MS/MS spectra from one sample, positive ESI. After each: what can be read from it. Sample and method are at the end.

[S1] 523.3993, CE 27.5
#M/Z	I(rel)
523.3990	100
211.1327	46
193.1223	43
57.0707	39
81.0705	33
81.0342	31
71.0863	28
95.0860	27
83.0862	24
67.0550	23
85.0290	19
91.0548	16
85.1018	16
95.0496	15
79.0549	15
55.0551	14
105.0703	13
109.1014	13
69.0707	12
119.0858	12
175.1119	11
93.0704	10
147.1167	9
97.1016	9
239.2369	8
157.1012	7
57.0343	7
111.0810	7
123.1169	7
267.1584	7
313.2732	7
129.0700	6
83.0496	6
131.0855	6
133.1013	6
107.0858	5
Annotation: Ion formula probably C31H55O6+. (p = 0.81).
Peak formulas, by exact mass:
- 523.3990 C31H55O6+ (precursor)
- 313.2732 C19H37O3+
- 267.1584 C15H23O4+
- 239.2369 C16H31O+
- 211.1327 C12H19O3+
- 193.1223 C12H17O2+
- 175.1119 C12H15O+
- 157.1012 C12H13+
- 147.1167 C11H15+
- 133.1013 C10H13+
- 131.0855 C10H11+
- 129.0700 C10H9+
- 123.1169 C9H15+
- 119.0858 C9H11+
- 111.0810 C7H11O+
- 109.1014 C8H13+
- 107.0858 C8H11+
- 105.0703 C8H9+
- 97.1016 C7H13+
- 95.0860 C7H11+
- 95.0496 C6H7O+
- 93.0704 C7H9+
- 91.0548 C7H7+
- 85.1018 C6H13+
- 85.0290 C4H5O2+
- 83.0862 C6H11+
- 83.0496 C5H7O+
- 81.0705 C6H9+
- 81.0342 C5H5O+
- 79.0549 C6H7+
- 71.0863 C5H11+
- 69.0707 C5H9+
- 67.0550 C5H7+
- 57.0707 C4H9+
- 57.0343 C3H5O+
- 55.0551 C4H7+

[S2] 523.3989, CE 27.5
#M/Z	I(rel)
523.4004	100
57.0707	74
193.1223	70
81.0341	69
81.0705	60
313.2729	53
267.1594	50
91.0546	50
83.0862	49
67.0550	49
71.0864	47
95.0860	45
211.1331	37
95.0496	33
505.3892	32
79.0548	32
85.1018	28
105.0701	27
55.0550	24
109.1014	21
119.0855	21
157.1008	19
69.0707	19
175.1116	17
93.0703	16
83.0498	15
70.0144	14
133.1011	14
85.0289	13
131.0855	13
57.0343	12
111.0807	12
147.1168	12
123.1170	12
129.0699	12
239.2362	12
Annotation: Ion formula probably C31H55O6+. (p = 0.81).
Peak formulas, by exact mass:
- 523.4004 C31H55O6+ (precursor)
- 505.3892 C31H53O5+ (loss of H2O)
- 313.2729 C19H37O3+
- 267.1594 C15H23O4+
- 239.2362 C16H31O+
- 211.1331 C12H19O3+
- 193.1223 C12H17O2+
- 175.1116 C12H15O+
- 157.1008 C12H13+
- 147.1168 C11H15+
- 133.1011 C10H13+
- 131.0855 C10H11+
- 129.0699 C10H9+
- 123.1170 C9H15+
- 119.0855 C9H11+
- 111.0807 C7H11O+
- 109.1014 C8H13+
- 105.0701 C8H9+
- 95.0860 C7H11+
- 95.0496 C6H7O+
- 93.0703 C7H9+
- 91.0546 C7H7+
- 85.1018 C6H13+
- 85.0289 C4H5O2+
- 83.0862 C6H11+
- 83.0498 C5H7O+
- 81.0705 C6H9+
- 81.0341 C5H5O+
- 79.0548 C6H7+
- 71.0864 C5H11+
- 69.0707 C5H9+
- 67.0550 C5H7+
- 57.0707 C4H9+
- 57.0343 C3H5O+
- 55.0550 C4H7+

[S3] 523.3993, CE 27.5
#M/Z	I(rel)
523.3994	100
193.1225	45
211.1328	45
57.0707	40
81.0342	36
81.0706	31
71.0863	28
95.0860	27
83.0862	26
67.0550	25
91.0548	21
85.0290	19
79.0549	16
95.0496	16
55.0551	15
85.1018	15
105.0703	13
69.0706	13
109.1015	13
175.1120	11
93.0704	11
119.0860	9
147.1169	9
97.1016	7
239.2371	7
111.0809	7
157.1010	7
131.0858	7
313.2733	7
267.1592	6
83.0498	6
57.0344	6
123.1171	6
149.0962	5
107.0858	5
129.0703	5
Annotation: Ion formula probably C31H55O6+. (p = 0.81).
Peak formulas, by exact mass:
- 523.3994 C31H55O6+ (precursor)
- 313.2733 C19H37O3+
- 267.1592 C15H23O4+
- 239.2371 C16H31O+
- 211.1328 C12H19O3+
- 193.1225 C12H17O2+
- 175.1120 C12H15O+
- 157.1010 C12H13+
- 149.0962 C10H13O+
- 147.1169 C11H15+
- 131.0858 C10H11+
- 129.0703 C10H9+
- 123.1171 C9H15+
- 119.0860 C9H11+
- 111.0809 C7H11O+
- 109.1015 C8H13+
- 107.0858 C8H11+
- 105.0703 C8H9+
- 97.1016 C7H13+
- 95.0860 C7H11+
- 95.0496 C6H7O+
- 93.0704 C7H9+
- 91.0548 C7H7+
- 85.1018 C6H13+
- 85.0290 C4H5O2+
- 83.0862 C6H11+
- 83.0498 C5H7O+
- 81.0706 C6H9+
- 81.0342 C5H5O+
- 79.0549 C6H7+
- 71.0863 C5H11+
- 69.0706 C5H9+
- 67.0550 C5H7+
- 57.0707 C4H9+
- 57.0344 C3H5O+
- 55.0551 C4H7+

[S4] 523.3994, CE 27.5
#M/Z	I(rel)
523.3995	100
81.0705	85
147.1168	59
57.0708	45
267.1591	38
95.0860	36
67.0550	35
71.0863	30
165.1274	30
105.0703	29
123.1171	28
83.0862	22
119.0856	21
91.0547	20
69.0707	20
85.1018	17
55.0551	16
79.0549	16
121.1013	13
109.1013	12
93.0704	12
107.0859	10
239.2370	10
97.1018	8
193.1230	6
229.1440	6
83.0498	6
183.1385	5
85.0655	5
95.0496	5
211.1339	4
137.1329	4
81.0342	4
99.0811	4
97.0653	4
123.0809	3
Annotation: Fragments with one fitting formula: 165.1274 C11H17O+, 147.1168 C11H15+, 123.1171 C9H15+, 121.1013 C9H13+, 119.0856 C9H11+, 109.1013 C8H13+, 107.0859 C8H11+, 105.0703 C8H9+, 95.0496 C6H7O+. No formula scored well. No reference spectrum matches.

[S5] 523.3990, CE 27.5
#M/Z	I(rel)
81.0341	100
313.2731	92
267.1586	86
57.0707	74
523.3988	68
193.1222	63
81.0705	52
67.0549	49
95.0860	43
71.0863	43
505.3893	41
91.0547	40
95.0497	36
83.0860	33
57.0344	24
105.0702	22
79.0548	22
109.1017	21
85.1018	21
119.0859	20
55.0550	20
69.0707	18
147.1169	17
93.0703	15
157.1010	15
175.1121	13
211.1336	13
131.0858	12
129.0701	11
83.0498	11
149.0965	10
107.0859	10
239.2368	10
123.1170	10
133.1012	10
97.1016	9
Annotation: Ion C31H55O6+, likely [M+H]+ of C31H54O6; structure open. (p = 0.82).
Peak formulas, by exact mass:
- 523.3988 C31H55O6+ (precursor)
- 505.3893 C31H53O5+ (loss of H2O)
- 313.2731 C19H37O3+
- 267.1586 C15H23O4+
- 239.2368 C16H31O+
- 211.1336 C12H19O3+
- 193.1222 C12H17O2+
- 175.1121 C12H15O+
- 157.1010 C12H13+
- 149.0965 C10H13O+
- 147.1169 C11H15+
- 133.1012 C10H13+
- 131.0858 C10H11+
- 129.0701 C10H9+
- 123.1170 C9H15+
- 119.0859 C9H11+
- 109.1017 C8H13+
- 107.0859 C8H11+
- 105.0702 C8H9+
- 97.1016 C7H13+
- 95.0860 C7H11+
- 95.0497 C6H7O+
- 93.0703 C7H9+
- 91.0547 C7H7+
- 85.1018 C6H13+
- 83.0860 C6H11+
- 83.0498 C5H7O+
- 81.0705 C6H9+
- 81.0341 C5H5O+
- 79.0548 C6H7+
- 71.0863 C5H11+
- 69.0707 C5H9+
- 67.0549 C5H7+
- 57.0707 C4H9+
- 57.0344 C3H5O+
- 55.0550 C4H7+

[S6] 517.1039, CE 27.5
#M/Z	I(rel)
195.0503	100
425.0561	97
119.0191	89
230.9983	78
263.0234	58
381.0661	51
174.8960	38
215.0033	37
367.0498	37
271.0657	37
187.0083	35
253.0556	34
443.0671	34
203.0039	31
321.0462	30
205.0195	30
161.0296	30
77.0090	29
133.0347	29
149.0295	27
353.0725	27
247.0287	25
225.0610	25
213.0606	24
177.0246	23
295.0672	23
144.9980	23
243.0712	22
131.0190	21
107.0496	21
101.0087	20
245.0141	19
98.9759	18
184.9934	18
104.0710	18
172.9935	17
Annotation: Fragments with one fitting formula: 107.0496 C7H7O+, 104.0710 C4H10NO2+. No formula scored well. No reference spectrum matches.

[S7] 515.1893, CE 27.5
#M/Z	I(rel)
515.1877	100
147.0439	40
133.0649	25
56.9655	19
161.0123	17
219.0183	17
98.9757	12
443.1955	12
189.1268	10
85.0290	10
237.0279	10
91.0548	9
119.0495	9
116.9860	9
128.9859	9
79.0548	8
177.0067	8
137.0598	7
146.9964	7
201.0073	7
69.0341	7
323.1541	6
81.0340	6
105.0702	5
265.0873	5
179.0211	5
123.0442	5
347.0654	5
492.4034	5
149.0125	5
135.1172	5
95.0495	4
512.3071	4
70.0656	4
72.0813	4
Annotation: Fragments with one fitting formula: 137.0598 C8H9O2+, 135.1172 C10H15+, 123.0442 C7H7O2+, 105.0702 C8H9+, 95.0495 C6H7O+, 81.0340 C5H5O+, 70.0656 C4H8N+. No formula scored well. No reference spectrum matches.

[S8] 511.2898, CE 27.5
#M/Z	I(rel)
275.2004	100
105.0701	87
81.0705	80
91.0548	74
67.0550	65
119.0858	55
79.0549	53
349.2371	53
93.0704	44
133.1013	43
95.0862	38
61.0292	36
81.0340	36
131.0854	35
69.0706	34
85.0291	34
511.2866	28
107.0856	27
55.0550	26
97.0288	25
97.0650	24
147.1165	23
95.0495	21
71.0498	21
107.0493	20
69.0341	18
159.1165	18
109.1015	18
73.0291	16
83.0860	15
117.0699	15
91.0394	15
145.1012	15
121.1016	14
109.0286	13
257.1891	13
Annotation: Ion formula probably C27H43O9+. (p = 0.81).
Peak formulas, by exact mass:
- 511.2866 C27H43O9+ (precursor)
- 349.2371 C21H33O4+
- 275.2004 C18H27O2+
- 257.1891 C18H25O+
- 159.1165 C12H15+
- 147.1165 C11H15+
- 145.1012 C11H13+
- 133.1013 C10H13+
- 131.0854 C10H11+
- 121.1016 C9H13+
- 119.0858 C9H11+
- 117.0699 C9H9+
- 109.1015 C8H13+
- 109.0286 C6H5O2+
- 107.0856 C8H11+
- 107.0493 C7H7O+
- 105.0701 C8H9+
- 97.0650 C6H9O+
- 97.0288 C5H5O2+
- 95.0862 C7H11+
- 95.0495 C6H7O+
- 93.0704 C7H9+
- 91.0548 C7H7+
- 91.0394 C3H7O3+
- 85.0291 C4H5O2+
- 83.0860 C6H11+
- 81.0705 C6H9+
- 81.0340 C5H5O+
- 79.0549 C6H7+
- 73.0291 C3H5O2+
- 71.0498 C4H7O+
- 69.0706 C5H9+
- 69.0341 C4H5O+
- 67.0550 C5H7+
- 61.0292 C2H5O2+
- 55.0550 C4H7+

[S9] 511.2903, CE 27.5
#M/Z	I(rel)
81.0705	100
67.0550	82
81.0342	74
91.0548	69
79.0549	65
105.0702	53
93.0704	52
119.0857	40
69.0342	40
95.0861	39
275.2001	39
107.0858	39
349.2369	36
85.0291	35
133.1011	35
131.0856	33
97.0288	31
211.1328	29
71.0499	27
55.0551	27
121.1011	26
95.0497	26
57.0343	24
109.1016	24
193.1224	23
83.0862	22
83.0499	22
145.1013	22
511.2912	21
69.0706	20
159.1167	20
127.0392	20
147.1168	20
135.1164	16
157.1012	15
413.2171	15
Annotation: Ion formula probably C27H43O9+. (p = 0.81).
Peak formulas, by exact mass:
- 511.2912 C27H43O9+ (precursor)
- 413.2171 C21H33O8+ (loss of C6H10O)
- 349.2369 C21H33O4+
- 275.2001 C18H27O2+
- 211.1328 C12H19O3+
- 193.1224 C12H17O2+
- 159.1167 C12H15+
- 157.1012 C12H13+
- 147.1168 C11H15+
- 145.1013 C11H13+
- 135.1164 C10H15+
- 133.1011 C10H13+
- 131.0856 C10H11+
- 127.0392 C6H7O3+
- 121.1011 C9H13+
- 119.0857 C9H11+
- 109.1016 C8H13+
- 107.0858 C8H11+
- 105.0702 C8H9+
- 97.0288 C5H5O2+
- 95.0861 C7H11+
- 95.0497 C6H7O+
- 93.0704 C7H9+
- 91.0548 C7H7+
- 85.0291 C4H5O2+
- 83.0862 C6H11+
- 83.0499 C5H7O+
- 81.0705 C6H9+
- 81.0342 C5H5O+
- 79.0549 C6H7+
- 71.0499 C4H7O+
- 69.0706 C5H9+
- 69.0342 C4H5O+
- 67.0550 C5H7+
- 57.0343 C3H5O+
- 55.0551 C4H7+

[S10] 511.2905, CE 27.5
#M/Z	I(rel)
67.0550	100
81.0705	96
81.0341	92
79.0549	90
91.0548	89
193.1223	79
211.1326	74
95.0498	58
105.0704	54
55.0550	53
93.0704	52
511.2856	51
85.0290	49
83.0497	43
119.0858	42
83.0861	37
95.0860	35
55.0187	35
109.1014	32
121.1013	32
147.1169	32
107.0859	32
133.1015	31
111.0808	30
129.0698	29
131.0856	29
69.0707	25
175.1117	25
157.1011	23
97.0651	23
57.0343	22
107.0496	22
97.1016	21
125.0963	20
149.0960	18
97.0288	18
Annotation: Fragments with one fitting formula: 157.1011 C12H13+, 149.0960 C10H13O+, 147.1169 C11H15+, 133.1015 C10H13+, 131.0856 C10H11+, 129.0698 C10H9+, 125.0963 C8H13O+, 121.1013 C9H13+, 119.0858 C9H11+, 111.0808 C7H11O+, 109.1014 C8H13+, 107.0859 C8H11+, 105.0704 C8H9+, 97.1016 C7H13+, 97.0651 C6H9O+, 97.0288 C5H5O2+. No formula scored well. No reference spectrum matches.

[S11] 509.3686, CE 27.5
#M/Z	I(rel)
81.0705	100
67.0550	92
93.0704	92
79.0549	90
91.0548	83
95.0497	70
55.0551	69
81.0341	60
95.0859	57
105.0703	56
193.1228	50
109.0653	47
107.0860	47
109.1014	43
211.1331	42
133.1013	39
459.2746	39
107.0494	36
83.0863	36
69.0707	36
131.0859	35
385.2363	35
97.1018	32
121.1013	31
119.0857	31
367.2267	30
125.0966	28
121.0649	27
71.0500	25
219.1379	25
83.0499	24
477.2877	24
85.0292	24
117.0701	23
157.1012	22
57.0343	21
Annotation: Fragments with one fitting formula: 157.1012 C12H13+, 133.1013 C10H13+, 131.0859 C10H11+, 121.1013 C9H13+, 121.0649 C8H9O+, 119.0857 C9H11+, 117.0701 C9H9+, 109.1014 C8H13+, 107.0860 C8H11+, 107.0494 C7H7O+, 105.0703 C8H9+, 95.0859 C7H11+. No formula scored well. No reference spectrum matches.

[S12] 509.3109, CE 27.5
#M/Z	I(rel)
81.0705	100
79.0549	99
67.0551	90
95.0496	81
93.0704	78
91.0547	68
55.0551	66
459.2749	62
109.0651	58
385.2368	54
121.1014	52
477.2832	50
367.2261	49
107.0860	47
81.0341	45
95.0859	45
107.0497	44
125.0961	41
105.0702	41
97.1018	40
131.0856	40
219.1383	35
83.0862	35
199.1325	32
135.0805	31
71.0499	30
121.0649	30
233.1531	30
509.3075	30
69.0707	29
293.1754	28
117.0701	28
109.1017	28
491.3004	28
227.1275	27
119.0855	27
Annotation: Ion formula probably C28H45O8+. (p = 0.78).
Peak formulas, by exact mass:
- 509.3075 C28H45O8+ (precursor)
- 491.3004 C28H43O7+ (loss of H2O)
- 459.2749 C27H39O6+ (loss of CH6O2)
- 293.1754 C17H25O4+
- 233.1531 C15H21O2+
- 227.1275 C12H19O4+
- 219.1383 C14H19O2+
- 199.1325 C11H19O3+
- 135.0805 C9H11O+
- 131.0856 C10H11+
- 125.0961 C8H13O+
- 121.1014 C9H13+
- 121.0649 C8H9O+
- 119.0855 C9H11+
- 117.0701 C9H9+
- 109.1017 C8H13+
- 109.0651 C7H9O+
- 107.0860 C8H11+
- 107.0497 C7H7O+
- 105.0702 C8H9+
- 97.1018 C7H13+
- 95.0859 C7H11+
- 95.0496 C6H7O+
- 93.0704 C7H9+
- 91.0547 C7H7+
- 83.0862 C6H11+
- 81.0705 C6H9+
- 81.0341 C5H5O+
- 79.0549 C6H7+
- 71.0499 C4H7O+
- 69.0707 C5H9+
- 67.0551 C5H7+
- 55.0551 C4H7+

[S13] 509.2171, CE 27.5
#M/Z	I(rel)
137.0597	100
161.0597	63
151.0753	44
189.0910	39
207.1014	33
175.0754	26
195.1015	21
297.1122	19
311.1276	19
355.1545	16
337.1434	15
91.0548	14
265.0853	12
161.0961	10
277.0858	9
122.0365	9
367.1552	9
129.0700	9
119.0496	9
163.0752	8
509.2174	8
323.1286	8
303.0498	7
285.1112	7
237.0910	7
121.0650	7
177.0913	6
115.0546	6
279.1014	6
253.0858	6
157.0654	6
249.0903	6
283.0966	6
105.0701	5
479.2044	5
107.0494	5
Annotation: Ion C29H33O8+, likely [M+H]+ of C29H32O8; structure open. (p = 0.83).
Peak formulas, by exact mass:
- 509.2174 C29H33O8+ (precursor)
- 355.1545 C21H23O5+
- 337.1434 C21H21O4+
- 323.1286 C20H19O4+
- 311.1276 C19H19O4+
- 303.0498 C15H11O7+
- 297.1122 C18H17O4+
- 285.1112 C17H17O4+
- 283.0966 C17H15O4+
- 279.1014 C18H15O3+
- 277.0858 C18H13O3+
- 265.0853 C17H13O3+
- 253.0858 C16H13O3+
- 249.0903 C17H13O2+
- 237.0910 C16H13O2+
- 207.1014 C12H15O3+
- 195.1015 C11H15O3+
- 189.0910 C12H13O2+
- 177.0913 C11H13O2+
- 175.0754 C11H11O2+
- 163.0752 C10H11O2+
- 161.0961 C11H13O+
- 161.0597 C10H9O2+
- 157.0654 C11H9O+
- 151.0753 C9H11O2+
- 137.0597 C8H9O2+
- 129.0700 C10H9+
- 121.0650 C8H9O+
- 119.0496 C8H7O+
- 115.0546 C9H7+
- 107.0494 C7H7O+
- 105.0701 C8H9+
- 91.0548 C7H7+

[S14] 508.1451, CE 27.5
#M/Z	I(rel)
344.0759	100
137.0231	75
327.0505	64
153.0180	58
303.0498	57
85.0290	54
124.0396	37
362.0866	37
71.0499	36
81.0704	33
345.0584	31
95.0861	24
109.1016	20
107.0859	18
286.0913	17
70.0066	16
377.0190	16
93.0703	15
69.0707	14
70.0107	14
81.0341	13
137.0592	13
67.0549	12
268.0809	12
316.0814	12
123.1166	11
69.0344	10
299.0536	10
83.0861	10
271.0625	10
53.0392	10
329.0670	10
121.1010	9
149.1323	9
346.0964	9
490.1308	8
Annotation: Ion formula probably C23H26NO12+. (p = 0.83).
Peak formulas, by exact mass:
- 362.0866 C17H16NO8+
- 344.0759 C17H14NO7+
- 327.0505 C17H11O7+
- 316.0814 C16H14NO6+
- 303.0498 C15H11O7+
- 286.0913 C12H16NO7+
- 268.0809 C12H14NO6+
- 153.0180 C7H5O4+
- 149.1323 C11H17+
- 137.0592 C8H9O2+
- 137.0231 C7H5O3+
- 123.1166 C9H15+
- 121.1010 C9H13+
- 109.1016 C8H13+
- 107.0859 C8H11+
- 95.0861 C7H11+
- 93.0703 C7H9+
- 85.0290 C4H5O2+
- 83.0861 C6H11+
- 81.0704 C6H9+
- 81.0341 C5H5O+
- 71.0499 C4H7O+
- 69.0707 C5H9+
- 69.0344 C4H5O+
- 67.0549 C5H7+
- 53.0392 C4H5+

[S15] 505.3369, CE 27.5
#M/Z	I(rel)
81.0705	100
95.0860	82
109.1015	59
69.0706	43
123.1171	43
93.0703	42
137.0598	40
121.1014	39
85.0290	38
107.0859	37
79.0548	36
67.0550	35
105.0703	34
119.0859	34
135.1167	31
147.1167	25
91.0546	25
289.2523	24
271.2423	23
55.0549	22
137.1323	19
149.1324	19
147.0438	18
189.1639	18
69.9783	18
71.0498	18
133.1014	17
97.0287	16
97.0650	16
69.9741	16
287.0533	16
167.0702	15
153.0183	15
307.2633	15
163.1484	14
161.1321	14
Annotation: Fragments with one fitting formula: 163.1484 C12H19+, 161.1321 C12H17+, 149.1324 C11H17+, 147.1167 C11H15+, 137.1323 C10H17+, 137.0598 C8H9O2+, 135.1167 C10H15+, 133.1014 C10H13+, 123.1171 C9H15+, 121.1014 C9H13+, 119.0859 C9H11+, 109.1015 C8H13+, 107.0859 C8H11+, 105.0703 C8H9+, 97.0650 C6H9O+, 97.0287 C5H5O2+, 93.0703 C7H9+, 91.0546 C7H7+. Commonly read as 91.0546 (benzyl or tropylium), though other structures fit. No formula scored well. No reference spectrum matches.

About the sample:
Species named by the depositors: Cheniella glauca
MS platform: Q Exactive
Dataset: Reference metabolome of Cheniella glauca, several tissues, redundant spectra removed
